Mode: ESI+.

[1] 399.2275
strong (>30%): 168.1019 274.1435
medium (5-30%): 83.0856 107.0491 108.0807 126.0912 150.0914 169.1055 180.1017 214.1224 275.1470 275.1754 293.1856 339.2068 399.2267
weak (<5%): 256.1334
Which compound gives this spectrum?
Ion C23H31N2O4+, likely [M+H]+ of C23H30N2O4; structure open. Retention time: 274 s.
Annotated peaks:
- 399.2267 precursor
- 339.2068 C21H27N2O2+ loss of C2H4O2
- 293.1856 C16H25N2O3+
- 275.1754 C16H23N2O2+
- 274.1435 C16H20NO3+
- 256.1334 C16H18NO2+
- 214.1224 C14H16NO+
- 180.1017 C10H14NO2+
- 168.1019 C9H14NO2+
- 150.0914 C9H12NO+
- 126.0912 C7H12NO+
- 108.0807 C7H10N+
- 107.0491 C7H7O+
- 83.0856 C6H11+

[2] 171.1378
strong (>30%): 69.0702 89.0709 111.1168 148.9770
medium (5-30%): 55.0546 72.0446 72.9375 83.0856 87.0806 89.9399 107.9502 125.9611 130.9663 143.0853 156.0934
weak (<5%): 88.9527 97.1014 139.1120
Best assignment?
Composition C10H19O2+; not identified further. Retention time: 269 s.

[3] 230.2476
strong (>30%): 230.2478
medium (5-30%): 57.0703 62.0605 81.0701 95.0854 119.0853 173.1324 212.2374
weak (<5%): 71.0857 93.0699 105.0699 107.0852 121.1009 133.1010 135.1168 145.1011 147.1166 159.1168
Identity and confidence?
Composition C14H32NO+; not identified further. Retention time: 306 s.

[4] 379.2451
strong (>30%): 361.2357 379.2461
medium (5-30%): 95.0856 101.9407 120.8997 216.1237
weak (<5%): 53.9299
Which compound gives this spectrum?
Tentative composition C20H36NaO5+. Retention time: 259 s.
Annotated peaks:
- 379.2461 precursor
- 361.2357 C20H34NaO4+ loss of H2O
- 95.0856 C7H11+

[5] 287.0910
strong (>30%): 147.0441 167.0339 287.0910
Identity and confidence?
[M+H]+ of C16H14O5, probably Sakuranetin, COc1cc(O)c2c(c1)OC(c1ccc(O)cc1)CC2=O. Likely class: Flavonoids. Retention time: 300 s.
Structure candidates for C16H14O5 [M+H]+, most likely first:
- Sakuranetin, COc1cc(O)c2c(c1)OC(c1ccc(O)cc1)CC2=O, p=0.74
- none of these, p=0.26
Annotated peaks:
- 287.0910 precursor
- 167.0339 C8H7O4+
- 147.0441 C9H7O2+

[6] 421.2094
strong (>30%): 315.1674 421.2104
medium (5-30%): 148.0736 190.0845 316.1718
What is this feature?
Ion C23H30N2NaO4+, likely [M+Na]+ of C23H30N2O4; structure open. Retention time: 275 s.
Annotated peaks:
- 421.2104 precursor
- 315.1674 C16H24N2NaO3+
- 190.0845 C9H13NNaO2+
- 148.0736 C7H11NNaO+

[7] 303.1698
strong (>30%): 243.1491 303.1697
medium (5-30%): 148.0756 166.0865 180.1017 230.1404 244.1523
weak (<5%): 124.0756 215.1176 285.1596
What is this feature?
Tentatively CCC1=C(C)C(=O)NC1=Cc1[nH]c(C)c(CCC(=O)O)c1C or a related isomer (C17H22N2O3, [M+H]+). Likely class: Tetrapyrroles and derivatives. Retention time: 273 s.
Structure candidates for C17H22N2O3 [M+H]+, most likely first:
- CCC1=C(C)C(=O)NC1=Cc1[nH]c(C)c(CCC(=O)O)c1C, p=0.29
- CCC1=C(CC)C(=Cc2[nH]cc(CCC(=O)O)c2C)NC1=O, p=0.05
- CCC1=C(C)C(=O)NC1=Cc1cc(C)c(CCCC(=O)O)[nH]1, p=0.04
- none of these, p=0.62
Annotated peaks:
- 303.1697 precursor
- 285.1596 C17H21N2O2+ loss of H2O
- 243.1491 C15H19N2O+ loss of C2H4O2
- 215.1176 C13H15N2O+ loss of C4H8O2
- 180.1017 C10H14NO2+
- 166.0865 C9H12NO2+
- 148.0756 C9H10NO+
- 124.0756 C7H10NO+

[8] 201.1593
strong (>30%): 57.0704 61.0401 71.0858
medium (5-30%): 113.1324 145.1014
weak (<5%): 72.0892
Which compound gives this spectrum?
Ion C10H21N2O2+, likely [M+H]+ of C10H20N2O2; structure open. Retention time: 272 s.
Annotated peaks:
- 113.1324 C8H17+ loss of C2H4N2O2
- 71.0858 C5H11+
- 57.0704 C4H9+

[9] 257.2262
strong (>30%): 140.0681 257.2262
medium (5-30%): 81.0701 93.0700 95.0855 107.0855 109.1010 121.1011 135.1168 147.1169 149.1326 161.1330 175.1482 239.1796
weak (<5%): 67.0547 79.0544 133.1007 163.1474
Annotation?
Composition C19H29+; not identified further. Retention time: 308 s.
Structure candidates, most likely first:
- Androstane-3,17-diol, CC12CCC3C(CCC4CC(O)CCC43C)C1CCC2O as [M+H-2H2O]+, p=0.16
- CC12CCCC1C1CC=C3CC(O)CCC3(C)C1CC2 as [M+H-H2O]+, p=0.09
- CC12CCCC=C1CCC1C2CCC2(C)C(O)CCC12 as [M+H-H2O]+, p=0.09
- none of these, p=0.66
Annotated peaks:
- 257.2262 precursor
- 175.1482 C13H19+ loss of C6H10
- 163.1474 C12H19+ loss of C7H10
- 161.1330 C12H17+ loss of C7H12
- 149.1326 C11H17+
- 147.1169 C11H15+
- 135.1168 C10H15+
- 133.1007 C10H13+
- 121.1011 C9H13+
- 109.1010 C8H13+
- 107.0855 C8H11+
- 95.0855 C7H11+
- 93.0700 C7H9+
- 81.0701 C6H9+
- 79.0544 C6H7+
- 67.0547 C5H7+

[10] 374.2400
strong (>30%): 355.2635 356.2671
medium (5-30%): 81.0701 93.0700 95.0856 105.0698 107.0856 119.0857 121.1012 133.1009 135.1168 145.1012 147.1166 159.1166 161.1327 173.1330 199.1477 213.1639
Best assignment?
Low-mass fragments fit 173.1330 C13H17+, 161.1327 C12H17+, 159.1166 C12H15+, 147.1166 C11H15+, 145.1012 C11H13+, 135.1168 C10H15+, 133.1009 C10H13+, 121.1012 C9H13+, 119.0857 C9H11+, 107.0856 C8H11+, 105.0698 C8H9+, 95.0856 C7H11+, 93.0700 C7H9+, 81.0701 C6H9+. Retention time: 262 s.

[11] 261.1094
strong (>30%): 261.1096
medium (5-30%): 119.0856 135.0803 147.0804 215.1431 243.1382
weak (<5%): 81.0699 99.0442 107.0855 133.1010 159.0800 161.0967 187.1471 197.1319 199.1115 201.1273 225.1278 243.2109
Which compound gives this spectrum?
Ion C13H18NaO4+, likely [M+Na]+ of C13H18O4; structure open. Retention time: 260 s.
Annotated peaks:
- 261.1096 precursor
- 161.0967 C11H13O+
- 159.0800 C11H11O+
- 147.0804 C10H11O+
- 135.0803 C9H11O+
- 133.1010 C10H13+
- 119.0856 C9H11+
- 107.0855 C8H11+
- 99.0442 C5H7O2+
- 81.0699 C6H9+

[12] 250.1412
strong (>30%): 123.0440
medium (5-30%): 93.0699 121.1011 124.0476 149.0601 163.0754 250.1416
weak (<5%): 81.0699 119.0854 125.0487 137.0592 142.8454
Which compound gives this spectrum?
Low-mass fragments fit 121.1011 C9H13+, 93.0699 C7H9+. Tentative formulas, best first: C12H21NNaO3+ (score 0.10, explains 66%). Retention time: 265 s.

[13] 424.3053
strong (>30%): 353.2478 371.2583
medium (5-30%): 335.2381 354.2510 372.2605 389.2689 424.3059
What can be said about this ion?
[M+NH4]+ of C24H38O5; probably 3-Dehydrocholic acid, CC(CCC(=O)O)C1CCC2C3C(O)CC4CC(=O)CCC4(C)C3CC(O)C12C or a near isomer. Retention time: 295 s.
Structure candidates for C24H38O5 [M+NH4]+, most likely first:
- 3-Dehydrocholic acid, CC(CCC(=O)O)C1CCC2C3C(O)CC4CC(=O)CCC4(C)C3CC(O)C12C, p=0.39
- none of these, p=0.61
Annotated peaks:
- 424.3059 precursor
- 389.2689 C24H37O4+ loss of H2O + NH3
- 371.2583 C24H35O3+ loss of 2 H2O + NH3
- 353.2478 C24H33O2+ loss of H9NO3
- 335.2381 C24H31O+ loss of H11NO4

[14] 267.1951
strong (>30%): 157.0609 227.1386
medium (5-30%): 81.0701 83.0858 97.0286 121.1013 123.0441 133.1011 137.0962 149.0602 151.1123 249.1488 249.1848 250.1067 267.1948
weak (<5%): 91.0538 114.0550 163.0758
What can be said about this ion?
Tentative composition C16H27O3+. Much of the strong signal is not assigned to this ion. Retention time: 267 s.

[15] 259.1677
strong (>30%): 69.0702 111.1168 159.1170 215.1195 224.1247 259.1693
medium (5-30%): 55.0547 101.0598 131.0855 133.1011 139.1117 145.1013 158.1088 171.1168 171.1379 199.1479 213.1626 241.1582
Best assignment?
Tentative composition C17H23O2+. A better scan would help confirm this. Retention time: 297 s.
Annotated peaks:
- 259.1693 precursor
- 241.1582 C17H21O+ loss of H2O
- 199.1479 C15H19+ loss of C2H4O2
- 171.1379 C10H19O2+ loss of C7H4
- 171.1168 C13H15+ loss of C4H8O2
- 159.1170 C12H15+
- 158.1088 C12H14+•
- 145.1013 C11H13+
- 139.1117 C9H15O+
- 133.1011 C10H13+
- 131.0855 C10H11+
- 111.1168 C8H15+
- 101.0598 C5H9O2+
- 69.0702 C5H9+
- 55.0547 C4H7+

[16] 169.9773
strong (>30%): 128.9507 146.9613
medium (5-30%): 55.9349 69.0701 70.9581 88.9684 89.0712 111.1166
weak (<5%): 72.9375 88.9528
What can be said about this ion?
Reads as inorganic or metal-containing ion. Retention time: 269 s.

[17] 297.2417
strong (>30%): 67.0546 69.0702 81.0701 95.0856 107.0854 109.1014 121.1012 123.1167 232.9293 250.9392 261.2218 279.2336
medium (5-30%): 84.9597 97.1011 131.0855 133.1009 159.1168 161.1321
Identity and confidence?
Composition C18H33O3+; not identified further. Retention time: 262 s.
Annotated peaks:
- 261.2218 C18H29O+ loss of 2 H2O
- 161.1321 C12H17+
- 159.1168 C12H15+
- 133.1009 C10H13+
- 131.0855 C10H11+
- 123.1167 C9H15+
- 121.1012 C9H13+
- 109.1014 C8H13+
- 107.0854 C8H11+
- 97.1011 C7H13+
- 95.0856 C7H11+
- 81.0701 C6H9+
- 69.0702 C5H9+
- 67.0546 C5H7+

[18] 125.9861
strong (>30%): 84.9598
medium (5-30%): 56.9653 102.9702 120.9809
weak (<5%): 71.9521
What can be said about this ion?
Likely calcium adduct ion: CaC3H4NO2+. Retention time: 298 s.

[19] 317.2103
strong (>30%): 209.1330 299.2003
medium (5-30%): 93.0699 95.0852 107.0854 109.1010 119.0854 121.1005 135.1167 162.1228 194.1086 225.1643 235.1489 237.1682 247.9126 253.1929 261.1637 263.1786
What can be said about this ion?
Composition C20H29O3+; not identified further. A better scan would help confirm this. Retention time: 276 s.

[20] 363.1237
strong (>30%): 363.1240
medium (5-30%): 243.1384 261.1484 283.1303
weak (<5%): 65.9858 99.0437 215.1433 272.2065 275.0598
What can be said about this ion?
Ion C17H24NaO5S+, likely [M+Na]+ of C17H24O5S; structure open. Another ion of the same compound would help confirm this. Retention time: 264 s.
Annotated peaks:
- 363.1240 precursor
- 283.1303 C16H20NaO3+ loss of CH4O2S
- 261.1484 C16H21O3+
- 215.1433 C15H19O+
- 99.0437 C5H7O2+

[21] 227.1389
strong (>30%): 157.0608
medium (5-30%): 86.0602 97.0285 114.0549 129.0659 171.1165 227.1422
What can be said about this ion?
[M+H]+ of C11H18N2O3, probably pentobarbital, CCCC(C)C1(CC)C(=O)NC(=O)NC1=O. Likely class: Azolidines. Retention time: 280 s.
Structure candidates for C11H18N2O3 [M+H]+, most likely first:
- pentobarbital, CCCC(C)C1(CC)C(=O)NC(=O)NC1=O, p=0.73
- none of these, p=0.27
Annotated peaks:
- 157.0608 C6H9N2O3+ loss of C5H10
- 129.0659 C5H9N2O2+ loss of C6H10O
- 114.0549 C5H8NO2+
- 97.0285 C5H5O2+
- 86.0602 C4H8NO+

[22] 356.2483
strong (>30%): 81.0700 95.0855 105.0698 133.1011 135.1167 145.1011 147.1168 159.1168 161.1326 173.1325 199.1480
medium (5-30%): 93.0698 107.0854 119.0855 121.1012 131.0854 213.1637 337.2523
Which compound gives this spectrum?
Low-mass fragments fit 161.1326 C12H17+, 147.1168 C11H15+, 145.1011 C11H13+, 135.1167 C10H15+, 133.1011 C10H13+, 131.0854 C10H11+, 121.1012 C9H13+, 119.0855 C9H11+, 107.0854 C8H11+, 105.0698 C8H9+, 95.0855 C7H11+, 93.0698 C7H9+, 81.0700 C6H9+. Retention time: 279 s.

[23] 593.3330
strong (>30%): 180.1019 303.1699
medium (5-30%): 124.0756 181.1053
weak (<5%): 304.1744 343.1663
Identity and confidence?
Tentatively Urobilinogen, CCC1=C(C)C(Cc2[nH]c(Cc3[nH]c(CC4NC(=O)C(C)=C4CC)c(C)c3CCC(=O)O)c(CCC(=O)O)c2C)NC1=O (C33H44N4O6, [M+H]+). Likely class: Tetrapyrroles and derivatives. Retention time: 304 s.
Structure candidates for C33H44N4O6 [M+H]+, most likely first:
- Urobilinogen, CCC1=C(C)C(Cc2[nH]c(Cc3[nH]c(CC4NC(=O)C(C)=C4CC)c(C)c3CCC(=O)O)c(CCC(=O)O)c2C)NC1=O, p=0.65
- CCC1=C(C)C(Cc2[nH]c(Cc3[nH]c(CC4NC(=O)C(CC)=C4C)c(C)c3CCC(=O)O)c(CCC(=O)O)c2C)NC1=O, p=0.06
- none of these, p=0.29
Annotated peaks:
- 343.1663 C19H23N2O4+
- 303.1699 C17H23N2O3+
- 180.1019 C10H14NO2+
- 124.0756 C7H10NO+

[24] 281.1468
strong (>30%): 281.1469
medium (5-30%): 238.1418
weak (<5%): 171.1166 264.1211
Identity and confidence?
Ion C12H22N2NaO4+, likely [M+Na]+ of C12H22N2O4; structure open. Retention time: 298 s.
Structure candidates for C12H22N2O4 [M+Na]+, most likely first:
- NC(=O)NC(=O)CCCCCCCCCC(=O)O (in silico), p=0.14
- none of these, p=0.86
Annotated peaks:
- 281.1469 precursor
- 264.1211 C12H19NNaO4+ loss of NH3
- 238.1418 C11H21NNaO3+ loss of HNCO

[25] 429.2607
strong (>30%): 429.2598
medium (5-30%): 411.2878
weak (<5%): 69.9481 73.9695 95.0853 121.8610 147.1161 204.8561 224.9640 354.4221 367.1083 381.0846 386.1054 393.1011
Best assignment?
Tentative composition C24H38NaO5+. A better scan would help confirm this. Retention time: 301 s.

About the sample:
Sample origin: Rattus norvegicus
Mass spectrometer: Q Exactive
Preparation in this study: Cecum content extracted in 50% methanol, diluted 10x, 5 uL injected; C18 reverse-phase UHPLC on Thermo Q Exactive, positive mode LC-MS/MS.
Extract: 50% MeOH
Setting: site NY
Method: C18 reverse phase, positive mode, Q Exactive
Material: cecum
Title: CMI - SEED - Cecum Metabolomics
Keywords: rat, cecum, SEED, CMI
